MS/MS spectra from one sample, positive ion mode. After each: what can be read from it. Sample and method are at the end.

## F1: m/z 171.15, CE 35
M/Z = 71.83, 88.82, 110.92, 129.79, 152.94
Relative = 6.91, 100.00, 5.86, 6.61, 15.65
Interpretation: Tentative composition C9H19N2O+. This spectrum alone may not be enough to confirm it. Retention 46.8 min.

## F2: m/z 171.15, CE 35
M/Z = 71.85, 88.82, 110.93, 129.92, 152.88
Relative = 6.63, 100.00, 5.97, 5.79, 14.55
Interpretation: Tentative composition C9H19N2O+. This spectrum alone may not be enough to confirm it. Retention 46.8 min.

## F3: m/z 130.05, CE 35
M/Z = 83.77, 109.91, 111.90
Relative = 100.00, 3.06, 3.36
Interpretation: Tentative composition C5H8NO3+. This spectrum alone may not be enough to confirm it. Retention 46.8 min.

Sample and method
Organism listed for the study: Solanum lycopersicum
Acquired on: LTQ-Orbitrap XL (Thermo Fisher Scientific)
Sample: organism: Solanum lycopersicum; isolate: KTP001; dev stage: stage 2 fruit; tissue: fruit
Study: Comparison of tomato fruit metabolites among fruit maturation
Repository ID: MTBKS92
